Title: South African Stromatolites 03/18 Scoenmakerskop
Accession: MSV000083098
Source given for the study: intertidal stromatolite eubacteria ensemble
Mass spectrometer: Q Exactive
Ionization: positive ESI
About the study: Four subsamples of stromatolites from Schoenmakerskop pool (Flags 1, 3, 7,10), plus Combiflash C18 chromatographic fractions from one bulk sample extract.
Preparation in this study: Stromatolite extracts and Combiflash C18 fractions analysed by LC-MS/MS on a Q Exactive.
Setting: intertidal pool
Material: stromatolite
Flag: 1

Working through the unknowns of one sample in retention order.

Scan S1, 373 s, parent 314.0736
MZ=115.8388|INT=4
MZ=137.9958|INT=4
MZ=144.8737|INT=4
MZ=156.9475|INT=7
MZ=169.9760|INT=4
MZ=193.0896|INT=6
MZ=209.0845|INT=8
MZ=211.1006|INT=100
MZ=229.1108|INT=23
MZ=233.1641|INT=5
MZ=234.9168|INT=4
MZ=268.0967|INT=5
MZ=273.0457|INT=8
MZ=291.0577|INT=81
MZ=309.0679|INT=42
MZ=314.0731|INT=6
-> Likely calcium adduct ion: CaC12H20NO4S+. (p = 0.52)

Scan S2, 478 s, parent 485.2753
MZ=79.0546|INT=20 "C6H7+"
MZ=81.0701|INT=24 "C6H9+"
MZ=85.0286|INT=9 "C4H5O2+"
MZ=91.0543|INT=28 "C7H7+"
MZ=93.0700|INT=26 "C7H9+"
MZ=95.0856|INT=25 "C7H11+"
MZ=105.0699|INT=34 "C8H9+"
MZ=107.0854|INT=21 "C8H11+"
MZ=109.1014|INT=18 "C8H13+"
MZ=117.0699|INT=16 "C9H9+"
MZ=119.0857|INT=45 "C9H11+"
MZ=121.1012|INT=31 "C9H13+"
MZ=123.0805|INT=11 "C8H11O+"
MZ=129.0699|INT=17 "C10H9+"
MZ=131.0854|INT=31 "C10H11+"
MZ=133.1015|INT=49 "C10H13+"
MZ=135.0801|INT=24 "C9H11O+"
MZ=135.1170|INT=17 "C10H15+"
MZ=143.0855|INT=25 "C11H11+"
MZ=145.1013|INT=27 "C11H13+"
MZ=147.0800|INT=28 "C10H11O+"
MZ=147.1169|INT=70 "C11H15+"
MZ=149.0958|INT=13 "C10H13O+"
MZ=157.1015|INT=29 "C12H13+"
MZ=159.1174|INT=12 "C12H15+"
MZ=161.0965|INT=9 "C11H13O+"
MZ=161.1323|INT=12 "C12H17+"
MZ=171.1171|INT=52 "C13H15+"
MZ=175.1120|INT=17 "C12H15O+"
MZ=185.1327|INT=12 "C14H17+"
MZ=187.1474|INT=20 "C14H19+"
MZ=189.1639|INT=70 "C14H21+"
MZ=203.1799|INT=29 "C15H23+"
MZ=213.1641|INT=100 "C16H21+"
MZ=231.1747|INT=96 "C16H23O+"
MZ=323.2238|INT=11
-> A weak lead: MGMG 16:4, C25H40O9, [M+H]+. (p = 0.59)

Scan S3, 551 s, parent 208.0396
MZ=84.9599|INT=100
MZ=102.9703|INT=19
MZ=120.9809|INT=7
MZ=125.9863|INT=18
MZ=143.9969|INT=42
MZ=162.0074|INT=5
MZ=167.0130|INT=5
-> Likely calcium adduct ion: CaC7H10N3O2+. (p = 0.80)

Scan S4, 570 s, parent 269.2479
MZ=78.0135|INT=5
MZ=81.0701|INT=29 "C6H9+"
MZ=83.0856|INT=18 "C6H11+"
MZ=85.0649|INT=11 "C5H9O+"
MZ=93.0703|INT=5 "C7H9+"
MZ=95.0857|INT=32 "C7H11+"
MZ=97.1012|INT=13 "C7H13+"
MZ=107.0857|INT=17 "C8H11+"
MZ=109.1012|INT=100 "C8H13+"
MZ=111.1168|INT=22 "C8H15+"
MZ=121.1014|INT=12 "C9H13+"
MZ=123.1167|INT=65 "C9H15+"
MZ=125.0963|INT=5 "C8H13O+"
MZ=127.1116|INT=24 "C8H15O+"
MZ=127.1202|INT=5
MZ=135.1168|INT=21 "C10H15+"
MZ=137.1324|INT=31 "C10H17+"
MZ=149.1327|INT=28
MZ=151.1488|INT=13 "C11H19+"
MZ=163.1480|INT=24
MZ=177.1642|INT=14
MZ=191.1790|INT=29 "C14H23+ (C3H10O2 lost)"
MZ=193.1950|INT=11 "C14H25+ (C3H8O2 lost)"
MZ=233.2261|INT=24 "C17H29+ (2 H2O lost)"
MZ=269.2472|INT=15 "C17H33O2+ precursor"
-> Likely formula C17H32O2 ([M+H]+, ion C17H33O2+). (p = 0.83)

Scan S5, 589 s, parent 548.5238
MZ=79.0545|INT=7 "C6H7+"
MZ=81.0701|INT=82 "C6H9+"
MZ=83.0857|INT=36 "C6H11+"
MZ=85.1012|INT=4 "C6H13+"
MZ=93.0700|INT=9 "C7H9+"
MZ=95.0856|INT=100 "C7H11+"
MZ=97.1013|INT=44 "C7H13+"
MZ=105.0701|INT=3
MZ=107.0856|INT=8 "C8H11+"
MZ=109.1013|INT=73 "C8H13+"
MZ=111.1169|INT=24 "C8H15+"
MZ=121.1013|INT=24 "C9H13+"
MZ=123.1169|INT=38 "C9H15+"
MZ=125.1324|INT=9 "C9H17+"
MZ=135.1168|INT=19 "C10H15+"
MZ=137.1326|INT=21 "C10H17+"
MZ=149.1326|INT=9 "C11H17+"
MZ=151.1482|INT=14 "C11H19+"
MZ=163.1485|INT=6 "C12H19+"
MZ=165.1639|INT=11 "C12H21+"
MZ=177.1640|INT=5 "C13H21+"
MZ=179.1792|INT=7 "C13H23+"
MZ=183.1743|INT=4
MZ=191.1799|INT=3
MZ=205.1951|INT=3
MZ=207.2110|INT=3
MZ=219.2106|INT=4 "C16H27+"
MZ=291.2684|INT=3
MZ=305.2853|INT=4
MZ=345.3525|INT=3
MZ=427.4302|INT=27
MZ=445.4408|INT=47 "C31H57O+"
MZ=447.3473|INT=4
MZ=463.4512|INT=32 "C31H59O2+ (CH11NO3 lost)"
MZ=481.4620|INT=36 "C31H61O3+ (CH9NO2 lost)"
-> Best ion formula, uncertain: C32H70NO5+. (p = 0.50)

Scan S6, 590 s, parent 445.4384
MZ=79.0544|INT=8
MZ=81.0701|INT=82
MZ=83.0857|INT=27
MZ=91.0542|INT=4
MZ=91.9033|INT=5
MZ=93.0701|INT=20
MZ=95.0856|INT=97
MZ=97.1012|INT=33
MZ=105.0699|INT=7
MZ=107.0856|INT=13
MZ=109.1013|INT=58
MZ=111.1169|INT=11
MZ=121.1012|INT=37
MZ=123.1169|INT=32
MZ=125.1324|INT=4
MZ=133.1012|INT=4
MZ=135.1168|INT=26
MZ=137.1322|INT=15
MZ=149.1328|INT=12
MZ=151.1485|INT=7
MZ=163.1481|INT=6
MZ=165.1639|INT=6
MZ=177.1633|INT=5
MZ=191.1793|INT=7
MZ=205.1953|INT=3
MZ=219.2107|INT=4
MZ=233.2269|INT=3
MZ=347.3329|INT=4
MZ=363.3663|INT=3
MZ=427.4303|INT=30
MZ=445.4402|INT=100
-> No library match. Ranked ion formulas (unconfirmed): C29H58NaO+ (score 0.26, explains 94%). Low-mass fragments fit 165.1639 C12H21+, 163.1481 C12H19+, 151.1485 C11H19+, 149.1328 C11H17+, 137.1322 C10H17+, 135.1168 C10H15+, 123.1169 C9H15+, 121.1012 C9H13+, 111.1169 C8H15+, 109.1013 C8H13+, 107.0856 C8H11+, 105.0699 C8H9+, 97.1012 C7H13+, 95.0856 C7H11+, 93.0701 C7H9+, 83.0857 C6H11+, 81.0701 C6H9+, 79.0544 C6H7+.

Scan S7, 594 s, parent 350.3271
MZ=85.1014|INT=23 "C6H13+"
MZ=89.0598|INT=85
MZ=97.9910|INT=4
MZ=107.0705|INT=5 "C4H11O3+"
MZ=133.0863|INT=21
MZ=151.0966|INT=100 "C6H15O4+"
MZ=283.0139|INT=3
MZ=309.1339|INT=5
MZ=333.3002|INT=12 "C19H41O4+ (NH3 lost)"
-> Tentatively 2-[2-(2-tridecoxyethoxy)ethoxy]ethanol, CCCCCCCCCCCCCOCCOCCOCCO or a related isomer (C19H40O4, [M+NH4]+). Likely class: Organooxygen compounds. (p = 0.52).
Ranked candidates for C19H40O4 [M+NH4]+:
  0.31 2-[2-(2-tridecoxyethoxy)ethoxy]ethanol, CCCCCCCCCCCCCOCCOCCOCCO
  0.09 2-[2-(2-tridecan-2-yloxyethoxy)ethoxy]ethanol, CCCCCCCCCCCC(C)OCCOCCOCCO
  0.60 none of these

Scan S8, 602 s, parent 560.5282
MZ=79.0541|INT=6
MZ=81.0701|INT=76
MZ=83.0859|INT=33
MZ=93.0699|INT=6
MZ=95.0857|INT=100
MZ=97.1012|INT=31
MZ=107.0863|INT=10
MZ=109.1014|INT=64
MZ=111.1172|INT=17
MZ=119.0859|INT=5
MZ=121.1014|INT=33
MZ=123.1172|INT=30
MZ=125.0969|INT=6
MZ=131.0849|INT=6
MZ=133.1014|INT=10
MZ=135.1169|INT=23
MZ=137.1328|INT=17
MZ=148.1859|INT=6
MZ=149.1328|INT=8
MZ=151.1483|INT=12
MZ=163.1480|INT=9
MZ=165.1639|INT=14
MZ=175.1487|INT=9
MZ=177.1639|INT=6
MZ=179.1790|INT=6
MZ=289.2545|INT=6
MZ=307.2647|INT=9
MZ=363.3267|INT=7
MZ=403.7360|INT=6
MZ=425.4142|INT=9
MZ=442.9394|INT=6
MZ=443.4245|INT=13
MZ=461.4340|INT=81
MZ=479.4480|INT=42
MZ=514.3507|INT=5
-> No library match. Formula: undetermined. Low-mass fragments fit 165.1639 C12H21+, 163.1480 C12H19+, 151.1483 C11H19+, 149.1328 C11H17+, 137.1328 C10H17+, 135.1169 C10H15+, 133.1014 C10H13+, 123.1172 C9H15+, 121.1014 C9H13+, 111.1172 C8H15+, 109.1014 C8H13+, 97.1012 C7H13+, 95.0857 C7H11+, 93.0699 C7H9+, 83.0859 C6H11+, 81.0701 C6H9+, 79.0541 C6H7+.

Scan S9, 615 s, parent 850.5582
MZ=86.0965|INT=19 "C5H12N+"
MZ=667.4910|INT=100
MZ=791.4833|INT=39 "C42H73NaO10P+ (C3H9N lost)"
MZ=850.5569|INT=10 "C45H82NNaO10P+ precursor"
-> Best ion formula, uncertain: C45H82NNaO10P+.

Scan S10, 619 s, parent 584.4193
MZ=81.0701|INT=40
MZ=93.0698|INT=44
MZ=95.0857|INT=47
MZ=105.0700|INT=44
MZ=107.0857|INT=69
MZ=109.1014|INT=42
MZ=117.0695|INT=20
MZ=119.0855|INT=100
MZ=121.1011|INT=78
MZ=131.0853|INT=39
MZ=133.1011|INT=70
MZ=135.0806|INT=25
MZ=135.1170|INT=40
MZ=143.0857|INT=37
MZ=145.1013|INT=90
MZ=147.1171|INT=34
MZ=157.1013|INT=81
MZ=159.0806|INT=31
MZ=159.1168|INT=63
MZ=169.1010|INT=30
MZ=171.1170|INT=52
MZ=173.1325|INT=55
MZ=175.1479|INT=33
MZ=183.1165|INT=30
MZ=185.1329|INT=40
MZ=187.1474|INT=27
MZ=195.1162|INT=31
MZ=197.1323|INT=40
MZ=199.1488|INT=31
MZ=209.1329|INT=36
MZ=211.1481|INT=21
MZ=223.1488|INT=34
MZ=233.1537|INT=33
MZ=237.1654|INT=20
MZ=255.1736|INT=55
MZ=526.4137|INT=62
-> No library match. Formula: undetermined. Low-mass fragments fit 173.1325 C13H17+, 171.1170 C13H15+, 169.1010 C13H13+, 159.1168 C12H15+, 157.1013 C12H13+, 147.1171 C11H15+, 145.1013 C11H13+, 143.0857 C11H11+, 135.1170 C10H15+, 135.0806 C9H11O+, 133.1011 C10H13+, 131.0853 C10H11+, 121.1011 C9H13+, 119.0855 C9H11+, 109.1014 C8H13+, 107.0857 C8H11+, 105.0700 C8H9+, 95.0857 C7H11+, 93.0698 C7H9+, 81.0701 C6H9+.

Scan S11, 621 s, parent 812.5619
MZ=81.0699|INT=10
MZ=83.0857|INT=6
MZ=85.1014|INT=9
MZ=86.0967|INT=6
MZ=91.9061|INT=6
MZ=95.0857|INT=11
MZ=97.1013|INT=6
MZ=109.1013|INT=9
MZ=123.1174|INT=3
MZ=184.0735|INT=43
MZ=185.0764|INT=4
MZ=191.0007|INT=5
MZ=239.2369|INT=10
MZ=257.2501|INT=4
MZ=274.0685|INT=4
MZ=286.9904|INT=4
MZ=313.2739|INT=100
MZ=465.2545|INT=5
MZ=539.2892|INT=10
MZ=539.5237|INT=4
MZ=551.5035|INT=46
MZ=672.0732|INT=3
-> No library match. Formula: undetermined. Low-mass fragments fit 109.1013 C8H13+, 97.1013 C7H13+, 95.0857 C7H11+, 86.0967 C5H12N+, 85.1014 C6H13+, 83.0857 C6H11+, 81.0699 C6H9+.

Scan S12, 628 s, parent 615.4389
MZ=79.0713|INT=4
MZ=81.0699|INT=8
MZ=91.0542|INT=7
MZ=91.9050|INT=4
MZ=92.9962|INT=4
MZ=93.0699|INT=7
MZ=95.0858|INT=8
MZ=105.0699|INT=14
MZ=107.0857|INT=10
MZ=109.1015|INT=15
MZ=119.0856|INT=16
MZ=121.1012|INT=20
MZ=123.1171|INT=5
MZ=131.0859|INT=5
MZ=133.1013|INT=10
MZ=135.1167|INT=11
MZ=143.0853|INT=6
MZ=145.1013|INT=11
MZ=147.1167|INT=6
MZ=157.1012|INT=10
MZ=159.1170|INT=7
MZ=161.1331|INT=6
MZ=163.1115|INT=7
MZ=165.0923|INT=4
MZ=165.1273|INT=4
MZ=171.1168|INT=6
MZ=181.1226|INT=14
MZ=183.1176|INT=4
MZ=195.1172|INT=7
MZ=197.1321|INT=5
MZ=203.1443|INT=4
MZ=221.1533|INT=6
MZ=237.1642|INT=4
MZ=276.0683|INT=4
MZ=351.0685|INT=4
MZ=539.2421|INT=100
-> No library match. Formula: undetermined. Low-mass fragments fit 171.1168 C13H15+, 163.1115 C11H15O+, 159.1170 C12H15+, 157.1012 C12H13+, 147.1167 C11H15+, 145.1013 C11H13+, 143.0853 C11H11+, 135.1167 C10H15+, 133.1013 C10H13+, 131.0859 C10H11+, 121.1012 C9H13+, 119.0856 C9H11+, 109.1015 C8H13+, 107.0857 C8H11+, 105.0699 C8H9+, 95.0858 C7H11+, 93.0699 C7H9+, 91.0542 C7H7+, 81.0699 C6H9+.

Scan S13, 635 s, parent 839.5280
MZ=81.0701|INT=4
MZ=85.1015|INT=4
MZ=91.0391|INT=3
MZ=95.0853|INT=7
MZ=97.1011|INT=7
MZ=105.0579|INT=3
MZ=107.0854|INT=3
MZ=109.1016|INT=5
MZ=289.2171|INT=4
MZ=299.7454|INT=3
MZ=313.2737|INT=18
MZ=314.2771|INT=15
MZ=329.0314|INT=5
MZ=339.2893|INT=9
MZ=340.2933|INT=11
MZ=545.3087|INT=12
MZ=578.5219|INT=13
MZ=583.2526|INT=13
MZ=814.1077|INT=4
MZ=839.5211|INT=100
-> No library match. Formula: undetermined. Low-mass fragments fit 109.1016 C8H13+, 107.0854 C8H11+, 97.1011 C7H13+, 95.0853 C7H11+, 91.0391 C3H7O3+, 85.1015 C6H13+, 81.0701 C6H9+.

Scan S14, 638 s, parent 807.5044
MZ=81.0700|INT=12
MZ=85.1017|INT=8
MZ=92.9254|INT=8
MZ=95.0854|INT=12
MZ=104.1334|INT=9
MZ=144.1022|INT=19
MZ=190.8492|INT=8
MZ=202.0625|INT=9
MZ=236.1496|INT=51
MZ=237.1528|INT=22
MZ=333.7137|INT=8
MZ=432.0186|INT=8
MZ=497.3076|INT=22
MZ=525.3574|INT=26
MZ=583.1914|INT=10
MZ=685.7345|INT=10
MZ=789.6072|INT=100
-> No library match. Formula: undetermined. Low-mass fragments fit 144.1022 C7H14NO2+, 95.0854 C7H11+, 85.1017 C6H13+, 81.0700 C6H9+.

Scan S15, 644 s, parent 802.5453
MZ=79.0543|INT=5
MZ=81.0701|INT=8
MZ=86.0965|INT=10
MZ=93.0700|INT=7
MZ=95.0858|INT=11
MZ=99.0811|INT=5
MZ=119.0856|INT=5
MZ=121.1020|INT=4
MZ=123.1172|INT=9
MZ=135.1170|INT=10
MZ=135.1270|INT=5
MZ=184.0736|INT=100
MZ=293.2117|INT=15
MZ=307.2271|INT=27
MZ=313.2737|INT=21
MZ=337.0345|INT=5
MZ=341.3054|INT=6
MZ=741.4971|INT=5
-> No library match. Formula: undetermined. Low-mass fragments fit 135.1170 C10H15+, 123.1172 C9H15+, 119.0856 C9H11+, 95.0858 C7H11+, 93.0700 C7H9+, 86.0965 C5H12N+, 81.0701 C6H9+, 79.0543 C6H7+.

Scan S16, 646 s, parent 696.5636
MZ=86.0965|INT=100 "C5H12N+"
MZ=138.0089|INT=5
MZ=185.1649|INT=10 "C10H21N2O+"
MZ=199.0065|INT=4
MZ=199.1809|INT=6 "C11H23N2O+"
MZ=213.1597|INT=6 "C11H21N2O2+"
MZ=231.1706|INT=73 "C11H23N2O3+"
MZ=393.3844|INT=5 "C25H49N2O+"
MZ=403.9440|INT=5
MZ=421.3792|INT=25 "C26H49N2O2+"
MZ=449.3728|INT=26
MZ=467.3868|INT=8
MZ=580.4711|INT=9
-> Likely formula C38H70N4O6 ([M+NH4]+, ion C38H74N5O6+). (p = 0.89)
